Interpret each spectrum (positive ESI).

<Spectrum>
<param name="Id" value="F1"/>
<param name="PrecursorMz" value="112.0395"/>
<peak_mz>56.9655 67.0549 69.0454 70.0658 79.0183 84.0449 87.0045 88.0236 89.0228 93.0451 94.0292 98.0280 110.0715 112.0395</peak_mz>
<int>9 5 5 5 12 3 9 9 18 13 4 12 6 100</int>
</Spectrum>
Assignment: Low-mass fragments fit 94.0292 C5H4NO+, 84.0449 C4H6NO+, 79.0183 C5H3O+. Commonly read as 84.0449 (glutamate or glutamine fragment), though other structures fit. tR 192 s.

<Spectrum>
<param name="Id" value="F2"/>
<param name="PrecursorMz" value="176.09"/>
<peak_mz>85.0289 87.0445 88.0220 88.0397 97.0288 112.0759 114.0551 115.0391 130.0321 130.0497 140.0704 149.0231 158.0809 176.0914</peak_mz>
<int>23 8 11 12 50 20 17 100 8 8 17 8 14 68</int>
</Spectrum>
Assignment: Low-mass fragments fit 130.0497 C5H8NO3+, 115.0391 C5H7O3+, 114.0551 C5H8NO2+, 112.0759 C6H10NO+. tR 190 s.

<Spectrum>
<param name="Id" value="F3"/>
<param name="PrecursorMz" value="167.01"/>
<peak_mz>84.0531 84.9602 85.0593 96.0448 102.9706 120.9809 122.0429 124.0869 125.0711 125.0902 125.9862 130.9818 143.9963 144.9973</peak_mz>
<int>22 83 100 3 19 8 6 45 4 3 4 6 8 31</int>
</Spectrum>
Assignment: Reads as inorganic or metal-containing ion. This scan alone may not settle the call. (p = 0.78). tR 190 s.

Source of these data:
Organism: Nostoc punctiforme
MS platform: Q Exactive
Preparation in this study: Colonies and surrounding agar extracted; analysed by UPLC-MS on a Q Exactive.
Medium: BG110 agar (no nitrogen)
Genotype: wild type
Strain: ATCC 29133 (PCC 73102)
Extract: colony and surrounding agar
Dataset: Nostoc punctiforme ATCC 29133
